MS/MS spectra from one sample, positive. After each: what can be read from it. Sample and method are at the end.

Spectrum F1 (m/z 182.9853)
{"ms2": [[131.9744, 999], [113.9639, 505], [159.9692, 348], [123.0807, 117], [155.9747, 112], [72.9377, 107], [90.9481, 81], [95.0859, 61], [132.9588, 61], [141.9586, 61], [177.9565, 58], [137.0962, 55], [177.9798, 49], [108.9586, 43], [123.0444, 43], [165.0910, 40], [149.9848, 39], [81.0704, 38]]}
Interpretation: Probably not a sample metabolite as such: iron adduct ion, FeC5H7N2O2+. A better scan would help confirm this. Retention 2.3 min.

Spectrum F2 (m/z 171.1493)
{"ms2": [[171.1495, 999, "C9H19N2O+ (precursor)"], [89.0714, 727, "C3H9N2O+ (loss of C6H10)"], [72.0450, 541, "C3H6NO+ (loss of C6H13N)"], [83.0860, 176, "C6H11+ (loss of C3H8N2O)"], [148.0181, 147], [111.0444, 100], [88.9531, 85], [97.0080, 80], [55.0549, 67, "C4H7+ (loss of C5H12N2O)"], [139.0390, 58], [97.0652, 56, "C6H9O+ (loss of C3H10N2)"], [97.0289, 52], [125.0962, 50, "C8H13O+ (loss of CH6N2)"], [69.0705, 49, "C5H9+ (loss of C4H10N2O)"], [107.0859, 44, "C8H11+ (loss of CH8N2O)"], [125.0599, 44], [120.0239, 42], [57.0706, 41, "C4H9+ (loss of C5H10N2O)"]]}
Interpretation: Likely formula C9H18N2O ([M+H]+, ion C9H19N2O+). Retention 2.3 min.
Ranked candidates for C9H18N2O [M+H]+: 34% 3-Cyclohexyl-1,1-dimethylurea, CN(C)C(=O)NC1CCCCC1; 66% other

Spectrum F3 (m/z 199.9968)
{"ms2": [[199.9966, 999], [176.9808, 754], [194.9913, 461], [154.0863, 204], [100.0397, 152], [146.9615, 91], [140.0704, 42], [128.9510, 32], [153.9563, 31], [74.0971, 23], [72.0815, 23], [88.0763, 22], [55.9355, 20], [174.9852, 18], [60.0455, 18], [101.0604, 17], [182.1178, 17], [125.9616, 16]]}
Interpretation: Probably not a sample metabolite as such: iron adduct ion, FeC2H9N4O2Na+. Retention 2.3 min.

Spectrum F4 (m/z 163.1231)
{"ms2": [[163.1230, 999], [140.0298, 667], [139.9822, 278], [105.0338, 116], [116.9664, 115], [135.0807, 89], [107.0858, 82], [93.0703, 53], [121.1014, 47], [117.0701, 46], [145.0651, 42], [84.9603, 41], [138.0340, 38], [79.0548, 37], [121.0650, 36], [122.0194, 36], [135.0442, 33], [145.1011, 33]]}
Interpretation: Tentative composition C10H15N2+. This ion alone may not settle the call. Retention 2.3 min.

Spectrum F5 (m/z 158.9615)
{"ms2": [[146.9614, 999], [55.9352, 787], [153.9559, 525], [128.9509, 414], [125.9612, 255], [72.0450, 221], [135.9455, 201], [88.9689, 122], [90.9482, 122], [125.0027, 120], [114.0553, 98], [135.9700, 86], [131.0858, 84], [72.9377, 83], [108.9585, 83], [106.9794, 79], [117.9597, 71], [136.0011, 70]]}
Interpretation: Probably not a sample metabolite as such: iron adduct ion, FeC3H5NO3+. Retention 2.3 min.

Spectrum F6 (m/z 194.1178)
{"ms2": [[194.1176, 999, "C11H16NO2+ (precursor)"], [135.0442, 289, "C8H7O2+ (loss of C3H9N)"], [176.1068, 197, "C11H14NO+ (loss of H2O)"], [58.0659, 95, "C3H8N+ (loss of C8H8O2)"], [148.1115, 58], [170.9733, 40], [176.0693, 26], [166.0863, 21, "C9H12NO2+ (loss of C2H4)"], [141.9704, 20], [162.0912, 19, "C10H12NO+ (loss of CH4O)"], [152.0705, 18, "C8H10NO2+ (loss of C3H6)"], [124.0755, 15, "C7H10NO+ (loss of C4H6O)"], [148.0755, 15, "C9H10NO+ (loss of C2H6O)"], [134.0599, 15, "C8H8NO+ (loss of C3H8O)"], [56.9656, 13], [134.0962, 13, "C9H12N+ (loss of C2H4O2)"], [107.0494, 13, "C7H7O+ (loss of C4H9NO)"], [189.0429, 13]]}
Interpretation: Likely formula C11H15NO2 ([M+H]+, ion C11H16NO2+). Retention 2.3 min.
Ranked candidates for C11H15NO2 [M+H]+: 6% 2-phenyl-2-(propylamino)acetic acid, CCCNC(C(=O)O)c1ccccc1; 6% 2-phenyl-2-(trimethylazaniumyl)acetate, C[N+](C)(C)C(C(=O)[O-])c1ccccc1; 88% other

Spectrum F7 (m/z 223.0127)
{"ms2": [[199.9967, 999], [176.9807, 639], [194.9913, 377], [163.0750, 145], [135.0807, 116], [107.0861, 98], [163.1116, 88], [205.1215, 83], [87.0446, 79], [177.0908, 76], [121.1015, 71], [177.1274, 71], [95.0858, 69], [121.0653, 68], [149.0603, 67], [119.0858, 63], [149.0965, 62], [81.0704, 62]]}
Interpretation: Low-mass fragments fit 87.0446 C4H7O2+. Retention 2.3 min.

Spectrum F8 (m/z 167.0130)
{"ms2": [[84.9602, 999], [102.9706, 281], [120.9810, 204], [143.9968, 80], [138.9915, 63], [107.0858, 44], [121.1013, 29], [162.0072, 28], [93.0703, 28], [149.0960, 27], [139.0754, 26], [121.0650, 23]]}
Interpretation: Reads as inorganic or metal-containing ion. Retention 2.3 min.

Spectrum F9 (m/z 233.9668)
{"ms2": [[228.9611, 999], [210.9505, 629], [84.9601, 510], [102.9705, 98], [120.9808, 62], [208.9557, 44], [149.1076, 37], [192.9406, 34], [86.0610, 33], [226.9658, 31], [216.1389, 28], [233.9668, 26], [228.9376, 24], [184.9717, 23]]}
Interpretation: Reads as inorganic or metal-containing ion. Retention 2.3 min.

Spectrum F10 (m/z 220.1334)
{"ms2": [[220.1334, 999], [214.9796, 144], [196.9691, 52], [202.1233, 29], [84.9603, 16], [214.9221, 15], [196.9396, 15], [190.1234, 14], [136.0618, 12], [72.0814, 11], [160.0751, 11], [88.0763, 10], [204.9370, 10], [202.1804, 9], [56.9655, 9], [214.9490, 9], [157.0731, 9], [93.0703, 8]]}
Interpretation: Composition C13H18NO2+; not identified further. A better scan would help confirm this. Retention 2.3 min.

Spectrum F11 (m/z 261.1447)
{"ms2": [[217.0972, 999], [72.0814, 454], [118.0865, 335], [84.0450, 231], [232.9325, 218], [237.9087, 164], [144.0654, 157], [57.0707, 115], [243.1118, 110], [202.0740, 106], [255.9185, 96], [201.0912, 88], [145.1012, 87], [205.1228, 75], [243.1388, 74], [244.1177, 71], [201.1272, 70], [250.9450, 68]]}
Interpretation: Composition C11H21N2O5+; not identified further. A better scan would help confirm this. Retention 2.4 min.

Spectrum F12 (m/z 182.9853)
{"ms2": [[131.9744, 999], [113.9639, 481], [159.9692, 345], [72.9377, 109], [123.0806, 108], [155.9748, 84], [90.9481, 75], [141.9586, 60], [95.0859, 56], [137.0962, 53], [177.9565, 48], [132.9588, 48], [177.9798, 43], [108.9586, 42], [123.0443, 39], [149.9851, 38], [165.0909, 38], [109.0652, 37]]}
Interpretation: Probably not a sample metabolite as such: iron adduct ion, FeC5H7N2O2+. A better scan would help confirm this. Retention 2.4 min.

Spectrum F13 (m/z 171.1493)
{"ms2": [[171.1495, 999, "C9H19N2O+ (precursor)"], [89.0714, 744, "C3H9N2O+ (loss of C6H10)"], [72.0450, 510, "C3H6NO+ (loss of C6H13N)"], [83.0861, 176, "C6H11+ (loss of C3H8N2O)"], [148.0181, 134], [111.0444, 109], [88.9531, 102], [97.0080, 80], [55.0550, 71, "C4H7+ (loss of C5H12N2O)"], [97.0652, 53, "C6H9O+ (loss of C3H10N2)"], [97.0288, 48], [111.0807, 47, "C7H11O+ (loss of C2H8N2)"], [69.0706, 47, "C5H9+ (loss of C4H10N2O)"], [120.0240, 46], [107.0859, 45, "C8H11+ (loss of CH8N2O)"], [125.0963, 44, "C8H13O+ (loss of CH6N2)"], [57.0707, 43, "C4H9+ (loss of C5H10N2O)"], [125.0601, 42]]}
Interpretation: Likely formula C9H18N2O ([M+H]+, ion C9H19N2O+). Retention 2.4 min.
Ranked candidates for C9H18N2O [M+H]+: 34% 3-Cyclohexyl-1,1-dimethylurea, CN(C)C(=O)NC1CCCCC1; 66% other

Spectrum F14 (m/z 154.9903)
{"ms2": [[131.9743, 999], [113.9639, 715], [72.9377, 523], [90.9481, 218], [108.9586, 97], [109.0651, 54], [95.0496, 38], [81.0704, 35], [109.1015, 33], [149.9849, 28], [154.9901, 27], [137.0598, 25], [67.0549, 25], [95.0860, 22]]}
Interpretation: Reads as inorganic or metal-containing ion. Retention 2.4 min.

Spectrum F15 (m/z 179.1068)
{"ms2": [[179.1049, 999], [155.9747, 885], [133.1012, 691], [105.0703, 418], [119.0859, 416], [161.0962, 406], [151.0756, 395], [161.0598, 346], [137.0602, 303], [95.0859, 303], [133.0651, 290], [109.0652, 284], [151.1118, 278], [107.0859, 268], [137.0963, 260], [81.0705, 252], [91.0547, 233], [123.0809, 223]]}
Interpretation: Mass differences fit H2O to 161.0962, C2H4 to 151.0756, CH2O2 to 133.1012, C2H4O2 to 119.0859. Low-mass fragments fit 161.0962 C11H13O+, 151.1118 C10H15O+, 137.0963 C9H13O+, 137.0602 C8H9O2+, 133.1012 C10H13+, 123.0809 C8H11O+, 119.0859 C9H11+, 109.0652 C7H9O+, 107.0859 C8H11+, 105.0703 C8H9+, 95.0859 C7H11+, 91.0547 C7H7+, 81.0705 C6H9+. Retention 2.4 min.

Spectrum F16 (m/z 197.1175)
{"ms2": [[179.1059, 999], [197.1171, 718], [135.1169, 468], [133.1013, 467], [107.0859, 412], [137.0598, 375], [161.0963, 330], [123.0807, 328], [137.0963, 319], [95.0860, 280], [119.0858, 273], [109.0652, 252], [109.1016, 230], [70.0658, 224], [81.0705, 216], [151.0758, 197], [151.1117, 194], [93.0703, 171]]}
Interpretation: Mass differences fit 2 H2O to 161.0963, C2H6O to 151.0758, C2H4O2 to 137.0963, CH2O2 + H2O to 133.1013. Low-mass fragments fit 151.1117 C10H15O+, 151.0758 C9H11O2+, 137.0963 C9H13O+, 135.1169 C10H15+, 133.1013 C10H13+, 123.0807 C8H11O+, 119.0858 C9H11+, 109.1016 C8H13+, 109.0652 C7H9O+, 107.0859 C8H11+, 95.0860 C7H11+, 93.0703 C7H9+, 81.0705 C6H9+. Retention 2.4 min.

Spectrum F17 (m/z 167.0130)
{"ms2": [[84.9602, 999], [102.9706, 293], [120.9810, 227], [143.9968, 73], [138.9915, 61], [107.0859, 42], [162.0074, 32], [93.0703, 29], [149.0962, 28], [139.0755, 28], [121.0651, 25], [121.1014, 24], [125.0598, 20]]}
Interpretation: Reads as inorganic or metal-containing ion. Retention 2.4 min.

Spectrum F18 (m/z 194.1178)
{"ms2": [[194.1176, 999, "C11H16NO2+ (precursor)"], [135.0442, 241, "C8H7O2+ (loss of C3H9N)"], [58.0659, 92, "C3H8N+ (loss of C8H8O2)"], [176.1065, 60, "C11H14NO+ (loss of H2O)"], [152.0704, 41, "C8H10NO2+ (loss of C3H6)"], [170.9731, 36], [80.0501, 26, "C5H6N+ (loss of C6H10O2)"], [162.0917, 21, "C10H12NO+ (loss of CH4O)"], [176.0696, 21], [176.1437, 19], [141.9704, 14], [148.0751, 13], [134.0601, 13, "C8H8NO+ (loss of C3H8O)"], [56.9655, 12], [142.9779, 11], [110.0604, 10, "C6H8NO+ (loss of C5H8O)"], [189.0603, 10], [189.0062, 10]]}
Interpretation: Likely formula C11H15NO2 ([M+H]+, ion C11H16NO2+). Retention 2.4 min.

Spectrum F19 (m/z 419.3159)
{"ms2": [[71.0862, 999, "C5H11+"], [149.0234, 656, "C8H5O3+"], [85.1017, 495, "C6H13+"], [57.0707, 404, "C4H9+"], [127.1481, 44, "C9H19+"], [167.0340, 40], [86.0970, 34], [90.9773, 32], [400.9540, 20]]}
Interpretation: Likely formula C26H42O4 ([M+H]+, ion C26H43O4+). Class: Benzene and substituted derivatives. Retention 2.4 min.
Ranked candidates for C26H42O4 [M+H]+: 30% Diisononyl phthalate, CC(C)CCCCCCOC(=O)c1ccccc1C(=O)OCCCCCCC(C)C; 5% Bis(3,5,5-trimethylhexyl) phthalate, CC(CCOC(=O)c1ccccc1C(=O)OCCC(C)CC(C)(C)C)CC(C)(C)C; 3% bis(2,4-dimethylheptyl) benzene-1,2-dicarboxylate, CCCC(C)CC(C)COC(=O)c1ccccc1C(=O)OCC(C)CC(C)CCC; 62% other

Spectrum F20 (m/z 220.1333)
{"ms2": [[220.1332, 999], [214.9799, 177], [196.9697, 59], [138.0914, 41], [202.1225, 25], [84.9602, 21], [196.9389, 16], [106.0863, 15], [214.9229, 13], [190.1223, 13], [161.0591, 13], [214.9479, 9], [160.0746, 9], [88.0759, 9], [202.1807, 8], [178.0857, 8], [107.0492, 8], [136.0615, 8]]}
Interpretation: Composition C13H18NO2+; not identified further. A better scan would help confirm this. Retention 2.5 min.

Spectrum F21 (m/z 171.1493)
{"ms2": [[171.1494, 999, "C9H19N2O+ (precursor)"], [89.0714, 640, "C3H9N2O+ (loss of C6H10)"], [72.0450, 471, "C3H6NO+ (loss of C6H13N)"], [83.0860, 173, "C6H11+ (loss of C3H8N2O)"], [148.0181, 149], [88.9531, 99], [97.0080, 94], [111.0444, 94], [111.0807, 70, "C7H11O+ (loss of C2H8N2)"], [55.0549, 64, "C4H7+ (loss of C5H12N2O)"], [97.0653, 47, "C6H9O+ (loss of C3H10N2)"], [107.0859, 43, "C8H11+ (loss of CH8N2O)"], [69.0706, 42, "C5H9+ (loss of C4H10N2O)"], [125.0964, 42, "C8H13O+ (loss of CH6N2)"], [120.0239, 41], [125.0598, 37], [153.0913, 36], [106.9635, 36]]}
Interpretation: Likely formula C9H18N2O ([M+H]+, ion C9H19N2O+). Retention 2.5 min.
Ranked candidates for C9H18N2O [M+H]+: 34% 3-Cyclohexyl-1,1-dimethylurea, CN(C)C(=O)NC1CCCCC1; 66% other

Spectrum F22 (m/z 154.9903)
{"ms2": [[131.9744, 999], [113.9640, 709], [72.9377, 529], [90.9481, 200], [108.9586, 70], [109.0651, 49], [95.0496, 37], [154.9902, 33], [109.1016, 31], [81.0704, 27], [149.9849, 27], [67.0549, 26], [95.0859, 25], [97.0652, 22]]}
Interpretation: Reads as inorganic or metal-containing ion. Retention 2.5 min.

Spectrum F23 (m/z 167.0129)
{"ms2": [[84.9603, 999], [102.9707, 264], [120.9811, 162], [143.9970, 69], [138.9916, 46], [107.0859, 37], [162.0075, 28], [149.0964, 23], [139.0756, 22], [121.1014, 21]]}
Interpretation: Reads as inorganic or metal-containing ion. Retention 2.5 min.

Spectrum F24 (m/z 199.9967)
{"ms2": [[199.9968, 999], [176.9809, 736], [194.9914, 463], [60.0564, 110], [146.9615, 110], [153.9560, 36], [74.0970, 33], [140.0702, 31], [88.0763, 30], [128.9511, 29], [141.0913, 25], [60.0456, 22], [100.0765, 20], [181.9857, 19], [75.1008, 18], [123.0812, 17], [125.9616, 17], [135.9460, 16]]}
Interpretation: Reads as inorganic or metal-containing ion. Retention 2.5 min.

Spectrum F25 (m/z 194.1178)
{"ms2": [[194.1177, 999, "C11H16NO2+ (precursor)"], [135.0443, 266, "C8H7O2+ (loss of C3H9N)"], [58.0659, 103, "C3H8N+ (loss of C8H8O2)"], [176.1069, 93, "C11H14NO+ (loss of H2O)"], [163.0816, 51], [170.9730, 32], [148.0884, 32, "C10H12O+•"], [189.0610, 28], [162.0921, 27, "C10H12NO+ (loss of CH4O)"], [176.0689, 27], [152.0701, 24, "C8H10NO2+ (loss of C3H6)"], [141.9705, 21], [186.0976, 21], [142.9782, 18], [134.0603, 17, "C8H8NO+ (loss of C3H8O)"], [166.0860, 16, "C9H12NO2+ (loss of C2H4)"], [148.0755, 14, "C9H10NO+ (loss of C2H6O)"], [56.9656, 12]]}
Interpretation: Likely formula C11H15NO2 ([M+H]+, ion C11H16NO2+). Retention 2.5 min.
Ranked candidates for C11H15NO2 [M+H]+: 9% 4-[2-(methylamino)propyl]benzoic acid, CNC(C)Cc1ccc(C(=O)O)cc1; 3% Butyl 4-aminobenzoate, CCCCOC(=O)c1ccc(N)cc1; 88% other

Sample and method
Source given for the study: environmental samples
Study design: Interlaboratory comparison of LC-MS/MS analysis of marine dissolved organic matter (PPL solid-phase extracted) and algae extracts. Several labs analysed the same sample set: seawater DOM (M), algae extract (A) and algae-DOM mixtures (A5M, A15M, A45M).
Extract: PPL solid-phase extraction
Method: laboratory 7
Material: algae extract
Title: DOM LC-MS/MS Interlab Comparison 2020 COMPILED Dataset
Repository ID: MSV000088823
